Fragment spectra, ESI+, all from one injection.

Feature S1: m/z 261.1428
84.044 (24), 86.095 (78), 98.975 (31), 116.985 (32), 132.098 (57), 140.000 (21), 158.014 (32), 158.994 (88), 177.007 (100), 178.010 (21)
Precursor loses C5H7NO3 to 132.098. Low-mass fragments fit 86.095 C5H12N+. Often a marker: 86.095 (leucine or isoleucine immonium); isomers are possible. RT 185 s.

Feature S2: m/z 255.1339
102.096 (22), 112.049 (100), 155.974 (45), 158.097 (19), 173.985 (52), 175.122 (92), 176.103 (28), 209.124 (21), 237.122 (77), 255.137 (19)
Tentative composition C12H19N2O4+. RT 187 s.

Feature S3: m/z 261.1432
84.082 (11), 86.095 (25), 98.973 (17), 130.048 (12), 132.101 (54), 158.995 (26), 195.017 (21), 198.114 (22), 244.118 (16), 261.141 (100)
Tentatively gamma-Glutamylleucine, CC(C)CC(NC(=O)CCC(N)C(=O)O)C(=O)O or a related isomer (C11H20N2O5, [M+H]+). RT 189 s.

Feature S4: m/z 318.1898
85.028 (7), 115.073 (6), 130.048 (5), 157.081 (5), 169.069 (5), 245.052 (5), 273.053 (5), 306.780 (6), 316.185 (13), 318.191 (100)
Tentative composition C15H28NO6+. The call may need more than this one scan. RT 189 s.

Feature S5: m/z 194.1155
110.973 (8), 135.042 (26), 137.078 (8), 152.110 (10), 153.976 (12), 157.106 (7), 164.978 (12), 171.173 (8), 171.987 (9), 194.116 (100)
Ion formula C11H16NO2+; adduct and structure open. A better scan would help confirm this. RT 190 s.

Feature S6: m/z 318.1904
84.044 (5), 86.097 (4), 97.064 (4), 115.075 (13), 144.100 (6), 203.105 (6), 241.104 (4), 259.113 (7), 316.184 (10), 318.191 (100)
Low-mass fragments fit 86.097 C5H12N+. Often a marker: 86.097 (leucine or isoleucine immonium); isomers are possible. RT 191 s.

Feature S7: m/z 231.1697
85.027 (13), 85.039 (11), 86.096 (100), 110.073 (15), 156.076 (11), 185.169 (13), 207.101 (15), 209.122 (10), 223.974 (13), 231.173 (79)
Low-mass fragments fit 86.096 C5H12N+, 85.039 C3H5N2O+. Often a marker: 86.096 (leucine or isoleucine immonium); isomers are possible. Formula candidates: C11H23N2O3+ (38% of fragment height). RT 192 s.

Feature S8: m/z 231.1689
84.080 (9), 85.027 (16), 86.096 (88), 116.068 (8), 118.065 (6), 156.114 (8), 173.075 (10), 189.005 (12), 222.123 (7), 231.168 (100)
Tentative composition C11H23N2O3+. Likely class: Carboxylic acids and derivatives. RT 193 s.
Peak formulas, by exact mass: 84.080 = C5H10N+; 85.027 = C4H5O2+; 86.096 = C5H12N+; 118.065 = C8H8N+; 231.168 = precursor

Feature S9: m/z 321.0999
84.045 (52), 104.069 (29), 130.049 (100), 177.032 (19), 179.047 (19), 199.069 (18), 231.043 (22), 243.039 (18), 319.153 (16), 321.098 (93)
Low-mass fragments fit 104.069 C4H10NO2+, 84.045 C4H6NO+. Often a marker: 84.045 (glutamate or glutamine fragment); isomers are possible. RT 193 s.

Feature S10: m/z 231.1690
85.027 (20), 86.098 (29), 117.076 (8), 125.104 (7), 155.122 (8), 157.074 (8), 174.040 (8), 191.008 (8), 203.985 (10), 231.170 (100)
Ion formula C11H23N2O3+; adduct and structure open. A better scan would help confirm this. RT 194 s.

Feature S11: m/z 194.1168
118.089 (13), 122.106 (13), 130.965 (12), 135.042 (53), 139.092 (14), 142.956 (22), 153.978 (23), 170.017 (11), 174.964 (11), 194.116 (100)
Tentative composition C11H16NO2+. RT 194 s.

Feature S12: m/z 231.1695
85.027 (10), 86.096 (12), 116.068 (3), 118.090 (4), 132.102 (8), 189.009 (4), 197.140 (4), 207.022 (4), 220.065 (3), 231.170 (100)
Tentative composition C11H23N2O3+. RT 195 s.

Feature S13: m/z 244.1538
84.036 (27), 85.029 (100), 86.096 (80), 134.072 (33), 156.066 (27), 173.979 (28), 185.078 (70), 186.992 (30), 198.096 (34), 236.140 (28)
Low-mass fragments fit 86.096 C5H12N+, 85.029 C4H5O2+. Often a marker: 86.096 (leucine or isoleucine immonium); isomers are possible. RT 195 s.

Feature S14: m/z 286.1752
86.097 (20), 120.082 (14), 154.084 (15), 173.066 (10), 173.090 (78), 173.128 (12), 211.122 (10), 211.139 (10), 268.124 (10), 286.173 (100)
Tentative composition C13H24N3O4+. RT 196 s.
Peak formulas, by exact mass: 86.097 = C5H12N+; 154.084 = C8H12NO2+; 173.090 = C7H13N2O3+; 173.128 = C8H17N2O2+; 286.173 = precursor
Structure candidates for C13H23N3O4 [M+H]+, most likely first: Ile-Pro-Gly, CCC(C)C(N)C(=O)N1CCCC1C(=O)NCC(=O)O 0.38; Leu-Pro-Gly, CC(C)CC(N)C(=O)N1CCCC1C(=O)NCC(=O)O 0.08; other 0.54

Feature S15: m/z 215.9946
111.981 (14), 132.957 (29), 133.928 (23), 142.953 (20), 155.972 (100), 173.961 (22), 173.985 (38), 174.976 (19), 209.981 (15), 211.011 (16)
Reads as inorganic or metal-containing ion. A better scan would help confirm this. RT 196 s.

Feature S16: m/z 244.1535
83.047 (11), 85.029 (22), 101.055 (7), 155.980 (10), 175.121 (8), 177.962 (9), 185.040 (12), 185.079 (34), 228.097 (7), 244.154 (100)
Tentative composition C12H22NO4+. RT 197 s.

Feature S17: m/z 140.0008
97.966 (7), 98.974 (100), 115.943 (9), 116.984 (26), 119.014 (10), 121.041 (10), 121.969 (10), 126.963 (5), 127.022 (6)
Ion formula C2H6NO4S+; adduct and structure open. A better scan would help confirm this. RT 197 s.
Peak formulas, by exact mass: 98.974 = H3O4S+

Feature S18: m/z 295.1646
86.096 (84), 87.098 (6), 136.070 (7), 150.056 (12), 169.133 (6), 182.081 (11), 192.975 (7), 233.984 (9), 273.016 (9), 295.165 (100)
Likely formula C15H22N2O4 ([M+H]+, ion C15H23N2O4+). RT 197 s.
Peak formulas, by exact mass: 86.096 = C5H12N+; 150.056 = C8H8NO2+; 169.133 = C9H17N2O+; 182.081 = C9H12NO3+; 295.165 = precursor
Structure candidates for C15H22N2O4 [M+H]+, most likely first: H-Leu-Tyr-OH, CC(C)CC(N)C(=O)NC(Cc1ccc(O)cc1)C(=O)O 0.32; Ile-Tyr, CCC(C)C(N)C(=O)NC(Cc1ccc(O)cc1)C(=O)O 0.10; other 0.58

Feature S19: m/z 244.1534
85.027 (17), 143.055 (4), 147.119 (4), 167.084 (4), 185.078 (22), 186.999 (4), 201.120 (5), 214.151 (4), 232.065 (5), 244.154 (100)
Ion formula C12H22NO4+; adduct and structure open. RT 200 s.

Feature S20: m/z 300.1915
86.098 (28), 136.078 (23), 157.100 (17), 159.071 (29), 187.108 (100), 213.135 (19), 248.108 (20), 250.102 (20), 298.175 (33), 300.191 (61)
Ion formula C14H26N3O4+; adduct and structure open. A better scan would help confirm this. RT 200 s.

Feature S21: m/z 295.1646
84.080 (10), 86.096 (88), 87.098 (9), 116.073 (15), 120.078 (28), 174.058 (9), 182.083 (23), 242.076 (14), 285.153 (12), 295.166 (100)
Tentatively H-Leu-Tyr-OH, CC(C)CC(N)C(=O)NC(Cc1ccc(O)cc1)C(=O)O or a related isomer (C15H22N2O4, [M+H]+). RT 201 s.
Peak formulas, by exact mass: 84.080 = C5H10N+; 86.096 = C5H12N+; 295.166 = precursor
Structure candidates for C15H22N2O4 [M+H]+, most likely first: H-Leu-Tyr-OH, CC(C)CC(N)C(=O)NC(Cc1ccc(O)cc1)C(=O)O 0.32; Ile-Tyr, CCC(C)C(N)C(=O)NC(Cc1ccc(O)cc1)C(=O)O 0.06; other 0.62

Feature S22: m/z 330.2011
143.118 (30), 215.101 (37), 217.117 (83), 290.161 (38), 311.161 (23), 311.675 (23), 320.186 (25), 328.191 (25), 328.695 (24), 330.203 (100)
Tentative composition C15H28N3O5+. A better scan would help confirm this. RT 201 s.

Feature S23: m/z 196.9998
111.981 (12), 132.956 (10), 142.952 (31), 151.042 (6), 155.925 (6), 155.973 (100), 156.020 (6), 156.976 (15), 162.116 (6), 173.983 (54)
Reads as inorganic or metal-containing ion. RT 201 s.

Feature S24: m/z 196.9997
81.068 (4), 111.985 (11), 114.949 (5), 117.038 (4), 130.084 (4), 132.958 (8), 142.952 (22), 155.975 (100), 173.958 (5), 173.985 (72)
Reads as inorganic or metal-containing ion. RT 202 s.

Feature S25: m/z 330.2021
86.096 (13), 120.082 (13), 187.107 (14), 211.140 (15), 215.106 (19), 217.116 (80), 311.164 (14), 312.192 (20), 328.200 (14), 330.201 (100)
Tentative composition C15H28N3O5+. RT 203 s.
Peak formulas, by exact mass: 86.096 = C5H12N+; 120.082 = C8H10N+; 187.107 = C8H15N2O3+; 215.106 = C14H15O2+; 217.116 = C9H17N2O4+; 312.192 = C15H26N3O4+; 330.201 = precursor
Structure candidates for C15H27N3O5 [M+H]+, most likely first: Leu-Pro-Thr, CC(C)CC(N)C(=O)N1CCCC1C(=O)NC(C(=O)O)C(C)O 0.19; Ile-Pro-Thr, CCC(C)C(N)C(=O)N1CCCC1C(=O)NC(C(=O)O)C(C)O 0.09; other 0.72

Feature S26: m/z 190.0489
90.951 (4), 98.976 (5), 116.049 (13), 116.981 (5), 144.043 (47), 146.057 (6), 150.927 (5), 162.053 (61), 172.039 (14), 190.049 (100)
Likely formula C10H7NO3 ([M+H]+, ion C10H8NO3+). A better scan would help confirm this. RT 204 s.
Peak formulas, by exact mass: 116.049 = C8H6N+; 144.043 = C9H6NO+; 162.053 = C9H8NO2+; 172.039 = C10H6NO2+; 190.049 = precursor
Structure candidates for C10H7NO3 [M+H]+, most likely first: Kynurenic acid, O=C(O)c1cc(=O)c2ccccc2[nH]1 0.28; 8-hydroxy-2-quinolinecarboxylic acid, O=C(O)c1ccc2cccc(O)c2n1 0.09; other 0.63

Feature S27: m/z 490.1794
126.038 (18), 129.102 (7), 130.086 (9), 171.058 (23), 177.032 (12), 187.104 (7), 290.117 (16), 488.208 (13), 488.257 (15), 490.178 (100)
Unknown. RT 206 s.

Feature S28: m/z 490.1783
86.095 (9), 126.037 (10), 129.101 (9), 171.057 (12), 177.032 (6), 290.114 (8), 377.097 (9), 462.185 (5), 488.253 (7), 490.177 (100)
Precursor loses CO to 462.185. Low-mass fragments fit 86.095 C5H12N+. Often a marker: 86.095 (leucine or isoleucine immonium); isomers are possible. RT 208 s.

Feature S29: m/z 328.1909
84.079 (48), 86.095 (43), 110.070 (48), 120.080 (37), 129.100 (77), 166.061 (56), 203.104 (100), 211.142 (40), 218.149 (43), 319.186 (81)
Low-mass fragments fit 120.080 C8H10N+, 86.095 C5H12N+, 84.079 C5H10N+. Often a marker: 120.080 (phenylalanine immonium), 86.095 (leucine or isoleucine immonium), 84.079 (lysine or pipecolate immonium); isomers are possible. RT 208 s.

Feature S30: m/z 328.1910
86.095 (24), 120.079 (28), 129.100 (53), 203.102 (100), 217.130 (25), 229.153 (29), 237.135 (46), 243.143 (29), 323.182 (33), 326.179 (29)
Low-mass fragments fit 86.095 C5H12N+. Often a marker: 86.095 (leucine or isoleucine immonium); isomers are possible. RT 209 s.

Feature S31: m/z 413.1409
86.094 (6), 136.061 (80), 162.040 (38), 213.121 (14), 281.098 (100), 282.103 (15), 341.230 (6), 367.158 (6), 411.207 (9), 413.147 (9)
Likely N6-Threonylcarbamoyladenosine, CC(O)C(NC(=O)Nc1ncnc2c1ncn2C1OC(CO)C(O)C1O)C(=O)O or a close isomer (C15H20N6O8, [M+H]+). RT 209 s.
Peak formulas, by exact mass: 213.121 = C10H17N2O3+; 281.098 = C10H13N6O4+
Structure candidates for C15H20N6O8 [M+H]+, most likely first: N6-Threonylcarbamoyladenosine, CC(O)C(NC(=O)Nc1ncnc2c1ncn2C1OC(CO)C(O)C1O)C(=O)O 0.50; CC(O)C(NC(=O)N(c1ncnc2nc[nH]c12)C1OC(CO)C(O)C1O)C(=O)O 0.05; CC(O)C(NC(=O)Nc1ncnc2nc[nH]c12)C(=O)OC1OC(CO)C(O)C1O 0.03; other 0.42

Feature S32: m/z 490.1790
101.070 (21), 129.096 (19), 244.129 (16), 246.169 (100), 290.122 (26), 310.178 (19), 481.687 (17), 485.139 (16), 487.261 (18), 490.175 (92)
Low-mass fragments fit 101.070 C4H9N2O+. RT 210 s.

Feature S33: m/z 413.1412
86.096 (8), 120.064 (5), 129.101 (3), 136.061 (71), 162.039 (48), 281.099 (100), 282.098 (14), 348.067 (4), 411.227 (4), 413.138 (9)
Tentatively N6-Threonylcarbamoyladenosine, CC(O)C(NC(=O)Nc1ncnc2c1ncn2C1OC(CO)C(O)C1O)C(=O)O (C15H20N6O8, [M+H]+). RT 213 s.
Peak formulas, by exact mass: 86.096 = C5H12N+; 281.099 = C10H13N6O4+; 413.138 = precursor
Structure candidates for C15H20N6O8 [M+H]+, most likely first: N6-Threonylcarbamoyladenosine, CC(O)C(NC(=O)Nc1ncnc2c1ncn2C1OC(CO)C(O)C1O)C(=O)O 0.54; other 0.46

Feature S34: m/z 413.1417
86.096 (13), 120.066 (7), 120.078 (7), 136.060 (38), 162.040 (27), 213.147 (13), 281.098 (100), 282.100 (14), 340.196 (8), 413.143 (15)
Tentatively N6-Threonylcarbamoyladenosine, CC(O)C(NC(=O)Nc1ncnc2c1ncn2C1OC(CO)C(O)C1O)C(=O)O (C15H20N6O8, [M+H]+). Likely class: Purine nucleosides. RT 214 s.
Peak formulas, by exact mass: 86.096 = C5H12N+; 120.066 = C4H10NO3+; 281.098 = C10H13N6O4+; 413.143 = precursor
Structure candidates for C15H20N6O8 [M+H]+, most likely first: N6-Threonylcarbamoyladenosine, CC(O)C(NC(=O)Nc1ncnc2c1ncn2C1OC(CO)C(O)C1O)C(=O)O 0.50; CC(O)C(NC(=O)N(c1ncnc2nc[nH]c12)C1OC(CO)C(O)C1O)C(=O)O 0.05; CC(O)C(NC(=O)Nc1ncnc2nc[nH]c12)C(=O)OC1OC(CO)C(O)C1O 0.03; other 0.42

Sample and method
Source: Mus musculus
Instrument: maXis
Health: autism spectrum disorder model
Title: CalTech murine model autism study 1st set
